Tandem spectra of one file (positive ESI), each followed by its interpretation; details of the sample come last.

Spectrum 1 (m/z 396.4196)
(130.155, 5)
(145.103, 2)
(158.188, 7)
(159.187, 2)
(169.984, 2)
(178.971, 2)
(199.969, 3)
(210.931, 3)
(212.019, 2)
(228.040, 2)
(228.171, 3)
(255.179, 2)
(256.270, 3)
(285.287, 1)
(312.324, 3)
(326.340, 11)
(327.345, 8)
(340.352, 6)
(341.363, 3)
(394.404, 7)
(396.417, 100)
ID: Best ion formula, uncertain: C26H54NO+. Retention time: 585 s.

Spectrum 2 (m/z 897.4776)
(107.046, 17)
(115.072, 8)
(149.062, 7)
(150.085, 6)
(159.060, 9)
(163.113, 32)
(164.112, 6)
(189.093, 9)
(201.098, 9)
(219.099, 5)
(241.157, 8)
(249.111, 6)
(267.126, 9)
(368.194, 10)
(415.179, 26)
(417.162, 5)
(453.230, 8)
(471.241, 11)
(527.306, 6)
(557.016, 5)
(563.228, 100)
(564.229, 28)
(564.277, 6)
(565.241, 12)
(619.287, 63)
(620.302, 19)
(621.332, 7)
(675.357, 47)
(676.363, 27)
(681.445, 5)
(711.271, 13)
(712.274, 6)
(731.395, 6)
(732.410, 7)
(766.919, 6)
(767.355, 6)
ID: Best ion formula, uncertain: C53H69O12+. Estimated probability 0.57. Retention time: 586 s.
Ranked candidates for C53H68O12 [M+H]+: CC(C)(C)c1cc(CCC(=O)OCC(COC(=O)CCc2ccc(O)cc2)(COC(=O)CCc2ccc(O)cc2)COC(=O)CCc2cc(C(C)(C)C)c(O)c(C(C)(C)C)c2)ccc1O (in silico) 0.14; other 0.86
Peak formulas, by exact mass: 681.445 C52H57+; 676.363 C40H52O9+•; 675.357 C40H51O9+; 621.332 C33H49O11+; 620.302 C36H44O9+•; 619.287 C36H43O9+; 565.241 C32H37O9+; 563.228 C32H35O9+; 527.306 C24H47O12+; 417.162 C33H21+; 415.179 C16H31O12+; 249.111 C14H17O4+; 189.093 C12H13O2+; 163.113 C11H15O+

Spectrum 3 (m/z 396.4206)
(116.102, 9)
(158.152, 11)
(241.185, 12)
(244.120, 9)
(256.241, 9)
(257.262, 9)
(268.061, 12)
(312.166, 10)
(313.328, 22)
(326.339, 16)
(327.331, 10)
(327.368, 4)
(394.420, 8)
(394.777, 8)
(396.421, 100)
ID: Best ion formula, uncertain: C26H54NO+. This scan alone may not settle the call. Retention time: 586 s.

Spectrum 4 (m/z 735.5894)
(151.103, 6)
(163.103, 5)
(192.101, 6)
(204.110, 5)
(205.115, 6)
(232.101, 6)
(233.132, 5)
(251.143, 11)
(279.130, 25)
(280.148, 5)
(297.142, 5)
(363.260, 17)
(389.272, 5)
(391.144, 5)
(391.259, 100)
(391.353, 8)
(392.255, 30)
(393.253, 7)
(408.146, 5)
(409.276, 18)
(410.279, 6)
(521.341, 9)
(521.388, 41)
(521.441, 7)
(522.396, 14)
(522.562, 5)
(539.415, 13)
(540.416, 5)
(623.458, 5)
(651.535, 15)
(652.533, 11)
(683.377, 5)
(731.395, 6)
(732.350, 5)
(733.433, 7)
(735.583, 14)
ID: Best ion formula, uncertain: C43H79N2O7+. Estimated probability 0.59. Retention time: 587 s.
Peak formulas, by exact mass: 735.583 precursor; 652.533 C42H70NO4+ (loss of CH9NO3); 539.415 C31H57NO6+•; 522.562 C35H72NO+; 522.396 C31H54O6+•; 521.441 C29H61O7+; 521.388 C31H53O6+; 393.253 C25H33N2O2+; 391.353 C21H47N2O4+; 391.259 C22H35N2O4+; 251.143 C18H19O+; 233.132 C18H17+; 192.101 C11H14NO2+

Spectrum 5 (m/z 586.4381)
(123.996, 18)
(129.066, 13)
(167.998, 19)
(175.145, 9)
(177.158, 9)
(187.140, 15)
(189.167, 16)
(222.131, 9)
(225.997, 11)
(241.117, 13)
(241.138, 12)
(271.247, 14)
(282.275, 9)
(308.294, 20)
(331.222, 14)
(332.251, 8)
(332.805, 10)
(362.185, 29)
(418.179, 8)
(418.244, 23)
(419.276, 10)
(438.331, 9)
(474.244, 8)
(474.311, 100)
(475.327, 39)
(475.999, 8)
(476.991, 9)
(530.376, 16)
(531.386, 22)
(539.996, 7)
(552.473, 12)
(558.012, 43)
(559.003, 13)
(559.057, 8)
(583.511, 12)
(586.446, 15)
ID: Best ion formula, uncertain: C36H61NO3P+. This scan alone may not settle the call. Retention time: 588 s.

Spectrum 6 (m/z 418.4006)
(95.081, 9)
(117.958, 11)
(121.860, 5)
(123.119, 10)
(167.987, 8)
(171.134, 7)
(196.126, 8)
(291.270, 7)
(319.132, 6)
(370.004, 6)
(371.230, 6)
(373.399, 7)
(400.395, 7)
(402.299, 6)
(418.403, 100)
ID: Best ion formula, uncertain: C26H53NNaO+. This ion alone may not settle the call. Retention time: 590 s.

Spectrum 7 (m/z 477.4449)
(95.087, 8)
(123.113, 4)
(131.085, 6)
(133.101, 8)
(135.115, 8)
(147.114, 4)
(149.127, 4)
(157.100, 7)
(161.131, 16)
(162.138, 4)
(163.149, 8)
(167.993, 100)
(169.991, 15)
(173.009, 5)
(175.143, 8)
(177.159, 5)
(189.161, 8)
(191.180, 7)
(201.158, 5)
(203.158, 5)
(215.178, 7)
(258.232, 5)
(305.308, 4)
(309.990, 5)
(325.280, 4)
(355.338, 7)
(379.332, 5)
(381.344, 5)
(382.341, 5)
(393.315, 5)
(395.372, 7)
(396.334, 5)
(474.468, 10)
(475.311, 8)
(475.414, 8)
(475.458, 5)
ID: Small ions: 163.149 C12H19+, 133.101 C10H13+, 95.087 C7H11+. Retention time: 598 s.

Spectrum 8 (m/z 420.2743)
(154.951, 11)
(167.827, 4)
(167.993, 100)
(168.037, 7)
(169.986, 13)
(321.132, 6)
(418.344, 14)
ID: Tentatively 2-octadecylsulfanyl-1,3-benzothiazole, CCCCCCCCCCCCCCCCCCSc1nc2ccccc2s1 or a related isomer (C25H41NS2, [M+H]+). This scan alone may not settle the call. Estimated probability 0.66. Retention time: 612 s.
Ranked candidates for C25H41NS2 [M+H]+: 2-octadecylsulfanyl-1,3-benzothiazole, CCCCCCCCCCCCCCCCCCSc1nc2ccccc2s1 0.66; other 0.34
Peak formulas, by exact mass: 167.993 C7H6NS2+

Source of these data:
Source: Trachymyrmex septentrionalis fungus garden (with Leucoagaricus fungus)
Acquired on: maXis
Method: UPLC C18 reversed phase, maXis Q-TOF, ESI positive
Setting: North Carolina (colony collection site)
Latitude and longitude as deposited: 34.92 N, 79.35 W
Material: fungus garden
Health: healthy
Extract: dichloromethane-methanol 2:1
Data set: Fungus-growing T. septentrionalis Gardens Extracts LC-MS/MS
Tags: Trachymyrmex septentrionalis
